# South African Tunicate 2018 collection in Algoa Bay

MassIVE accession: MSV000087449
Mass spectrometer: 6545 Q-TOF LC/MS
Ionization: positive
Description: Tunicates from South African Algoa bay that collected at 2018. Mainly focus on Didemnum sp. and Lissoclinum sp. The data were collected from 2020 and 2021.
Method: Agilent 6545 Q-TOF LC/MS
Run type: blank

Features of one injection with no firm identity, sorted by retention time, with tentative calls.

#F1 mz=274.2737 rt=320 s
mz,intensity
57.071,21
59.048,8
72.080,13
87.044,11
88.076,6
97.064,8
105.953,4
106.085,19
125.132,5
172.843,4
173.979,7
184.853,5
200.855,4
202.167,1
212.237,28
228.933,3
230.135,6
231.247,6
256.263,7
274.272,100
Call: Composition C16H36NO2+; not identified further.
Fragment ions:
57.071 C4H9+
59.048 C3H7O+
72.080 C4H10N+
87.044 C4H7O2+
88.076 C4H10NO+
97.064 C6H9O+
125.132 C9H17+
212.237 C14H30N+ loss of C2H6O2
256.263 C16H34NO+ loss of H2O
274.272 C16H36NO2+ (precursor)
Possible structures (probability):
30% Palmitic acid, CCCCCCCCCCCCCCCC(=O)O as [M+NH4]+
5% Lauryldiethanolamine, CCCCCCCCCCCCN(CCO)CCO as [M+H]+
65% none of these

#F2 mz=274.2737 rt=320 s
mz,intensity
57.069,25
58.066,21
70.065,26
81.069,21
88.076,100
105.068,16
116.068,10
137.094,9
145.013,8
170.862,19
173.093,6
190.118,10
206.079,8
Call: Composition C16H36NO2+; not identified further.
Fragment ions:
58.066 C3H8N+
70.065 C4H8N+
81.069 C6H9+
88.076 C4H10NO+
Possible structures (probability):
30% Palmitic acid, CCCCCCCCCCCCCCCC(=O)O as [M+NH4]+
16% Lauryldiethanolamine, CCCCCCCCCCCCN(CCO)CCO as [M+H]+
54% none of these

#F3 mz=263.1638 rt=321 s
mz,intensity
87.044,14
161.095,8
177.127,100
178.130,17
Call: Composition C16H23O3+; not identified further. A better scan would help confirm this.
Fragment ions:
87.044 C4H7O2+
161.095 C11H13O+
177.127 C12H17O+ loss of C4H6O2

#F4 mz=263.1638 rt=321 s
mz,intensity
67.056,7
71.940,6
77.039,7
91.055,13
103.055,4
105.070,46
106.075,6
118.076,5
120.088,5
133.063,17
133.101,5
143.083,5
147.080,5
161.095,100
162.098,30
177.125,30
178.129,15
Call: Composition C16H23O3+; not identified further. A better scan would help confirm this.
Fragment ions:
77.039 C6H5+
91.055 C7H7+
103.055 C8H7+
105.070 C8H9+
133.101 C10H13+
147.080 C10H11O+
161.095 C11H13O+

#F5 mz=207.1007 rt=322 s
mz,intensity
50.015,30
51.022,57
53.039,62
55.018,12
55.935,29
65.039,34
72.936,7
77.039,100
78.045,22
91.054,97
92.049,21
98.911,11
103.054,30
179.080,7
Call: Tentative composition C12H15O3+. A better scan would help confirm this.
Fragment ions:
50.015 C4H2+•
51.022 C4H3+
53.039 C4H5+
55.018 C3H3O+
65.039 C5H5+
77.039 C6H5+
91.054 C7H7+
103.054 C8H7+

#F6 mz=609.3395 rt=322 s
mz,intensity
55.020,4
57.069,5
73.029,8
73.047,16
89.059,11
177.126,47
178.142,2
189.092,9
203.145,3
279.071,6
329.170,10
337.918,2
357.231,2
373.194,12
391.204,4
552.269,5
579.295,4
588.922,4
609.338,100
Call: [M+Na]+ of C34H50O8; best candidate, uncertain: Cc1cc(CCC(=O)OCCOCCOCCOC(=O)CCc2cc(C)c(O)c(C(C)(C)C)c2)cc(C(C)(C)C)c1O.
Fragment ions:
57.069 C4H9+
73.029 C3H5O2+
177.126 C10H18NaO+
189.092 C12H13O2+
552.269 C30H41NaO8+•
579.295 C32H44NaO8+ loss of C2H6
609.338 C34H50NaO8+ (precursor)
Possible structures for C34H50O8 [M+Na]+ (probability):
57% Cc1cc(CCC(=O)OCCOCCOCCOC(=O)CCc2cc(C)c(O)c(C(C)(C)C)c2)cc(C(C)(C)C)c1O
43% none of these

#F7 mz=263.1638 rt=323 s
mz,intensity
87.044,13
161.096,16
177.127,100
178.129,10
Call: Composition C16H23O3+; not identified further. A better scan would help confirm this.
Fragment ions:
87.044 C4H7O2+
161.096 C11H13O+
177.127 C12H17O+ loss of C4H6O2

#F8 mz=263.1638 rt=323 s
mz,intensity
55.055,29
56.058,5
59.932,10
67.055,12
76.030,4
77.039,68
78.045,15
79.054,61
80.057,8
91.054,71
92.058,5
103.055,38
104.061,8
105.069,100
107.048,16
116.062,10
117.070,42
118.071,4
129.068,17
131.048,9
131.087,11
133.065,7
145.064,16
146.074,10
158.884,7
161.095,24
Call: C16H23O3+; most likely C16H22O3 as [M+H]+. No structure assigned.
Fragment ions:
55.055 C4H7+
67.055 C5H7+
77.039 C6H5+
79.054 C6H7+
91.054 C7H7+
103.055 C8H7+
105.069 C8H9+
107.048 C7H7O+
116.062 C9H8+•
117.070 C9H9+
131.048 C9H7O+
133.065 C9H9O+
145.064 C10H9O+

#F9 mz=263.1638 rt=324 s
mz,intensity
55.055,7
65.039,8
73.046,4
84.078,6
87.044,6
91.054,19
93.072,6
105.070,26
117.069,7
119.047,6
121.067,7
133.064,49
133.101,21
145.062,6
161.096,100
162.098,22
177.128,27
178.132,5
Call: Tentative composition C16H23O3+.
Fragment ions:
65.039 C5H5+
87.044 C4H7O2+
91.054 C7H7+
105.070 C8H9+
133.064 C9H9O+
133.101 C10H13+
161.096 C11H13O+
177.128 C12H17O+ loss of C4H6O2

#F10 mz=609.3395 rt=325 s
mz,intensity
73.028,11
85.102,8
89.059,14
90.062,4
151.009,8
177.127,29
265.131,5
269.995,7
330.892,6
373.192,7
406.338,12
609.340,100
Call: [M+Na]+ of C34H50O8; best candidate, uncertain: Cc1cc(CCC(=O)OCCOCCOCCOC(=O)CCc2cc(C)c(O)c(C(C)(C)C)c2)cc(C(C)(C)C)c1O.
Fragment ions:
73.028 C3H5O2+
85.102 C6H13+
177.127 C12H17O+
609.340 C34H50NaO8+ (precursor)
Possible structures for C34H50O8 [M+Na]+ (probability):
51% Cc1cc(CCC(=O)OCCOCCOCCOC(=O)CCc2cc(C)c(O)c(C(C)(C)C)c2)cc(C(C)(C)C)c1O
49% none of these

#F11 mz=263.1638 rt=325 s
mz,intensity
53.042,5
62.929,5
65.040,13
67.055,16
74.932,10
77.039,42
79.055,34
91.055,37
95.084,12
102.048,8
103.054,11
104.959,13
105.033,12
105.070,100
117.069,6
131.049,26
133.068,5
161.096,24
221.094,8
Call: C16H23O3+; most likely C16H22O3 as [M+H]+. No structure assigned.
Fragment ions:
67.055 C5H7+
77.039 C6H5+
79.055 C6H7+
91.055 C7H7+
103.054 C8H7+
105.033 C7H5O+
105.070 C8H9+
131.049 C9H7O+
161.096 C11H13O+

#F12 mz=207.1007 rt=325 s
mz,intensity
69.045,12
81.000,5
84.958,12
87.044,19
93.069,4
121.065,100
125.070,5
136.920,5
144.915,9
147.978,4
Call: Tentative composition C12H15O3+. A better scan would help confirm this.
Fragment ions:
87.044 C4H7O2+
93.069 C7H9+
121.065 C8H9O+ loss of C4H6O2

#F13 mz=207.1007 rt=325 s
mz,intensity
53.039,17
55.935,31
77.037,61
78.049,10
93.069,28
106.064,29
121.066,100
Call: C12H15O3+; most likely C12H14O3 as [M+H]+. No structure assigned. A better scan would help confirm this.
Fragment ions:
53.039 C4H5+
93.069 C7H9+
121.066 C8H9O+ loss of C4H6O2

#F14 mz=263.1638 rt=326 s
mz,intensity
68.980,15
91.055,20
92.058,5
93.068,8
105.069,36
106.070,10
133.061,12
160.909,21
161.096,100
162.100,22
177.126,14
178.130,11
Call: Composition C16H23O3+; not identified further. A better scan would help confirm this.
Fragment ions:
91.055 C7H7+
105.069 C8H9+
161.096 C11H13O+

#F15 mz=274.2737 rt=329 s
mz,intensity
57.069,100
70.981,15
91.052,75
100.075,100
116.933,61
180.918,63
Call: Composition C16H36NO2+; not identified further. Much of the strong signal is not assigned to this ion.

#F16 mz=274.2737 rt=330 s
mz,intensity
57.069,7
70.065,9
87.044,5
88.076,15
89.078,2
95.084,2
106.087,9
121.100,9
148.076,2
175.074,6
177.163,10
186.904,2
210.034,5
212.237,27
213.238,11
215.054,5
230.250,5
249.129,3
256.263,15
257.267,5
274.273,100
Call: C16H36NO2+; most likely C16H35NO2 as [M+H]+. No structure assigned. A better scan would help confirm this.
Fragment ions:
57.069 C4H9+
70.065 C4H8N+
87.044 C4H7O2+
88.076 C4H10NO+
106.087 C4H12NO2+
121.100 C9H13+
212.237 C14H30N+ loss of C2H6O2
256.263 C16H34NO+ loss of H2O
274.273 C16H36NO2+ (precursor)
Possible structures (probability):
39% Lauryldiethanolamine, CCCCCCCCCCCCN(CCO)CCO as [M+H]+
10% Palmitic acid, CCCCCCCCCCCCCCCC(=O)O as [M+NH4]+
51% none of these

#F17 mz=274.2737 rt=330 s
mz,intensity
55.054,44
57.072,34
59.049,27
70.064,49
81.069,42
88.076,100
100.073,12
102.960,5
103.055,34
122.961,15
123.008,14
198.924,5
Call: C16H36NO2+; most likely C16H35NO2 as [M+H]+. No structure assigned. A better scan would help confirm this.
Fragment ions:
55.054 C4H7+
59.049 C3H7O+
70.064 C4H8N+
81.069 C6H9+
88.076 C4H10NO+
Possible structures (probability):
29% Lauryldiethanolamine, CCCCCCCCCCCCN(CCO)CCO as [M+H]+
8% Ethyl myristate, CCCCCCCCCCCCCC(=O)OCC as [M+NH4]+
63% none of these

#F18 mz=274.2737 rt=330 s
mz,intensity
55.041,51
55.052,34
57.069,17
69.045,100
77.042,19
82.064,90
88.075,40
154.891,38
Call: Tentative composition C16H36NO2+.

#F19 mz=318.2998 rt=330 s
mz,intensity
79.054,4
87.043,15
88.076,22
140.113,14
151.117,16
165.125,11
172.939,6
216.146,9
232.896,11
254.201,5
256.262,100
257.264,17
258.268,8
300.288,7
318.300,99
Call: Tentative composition C18H40NO3+.
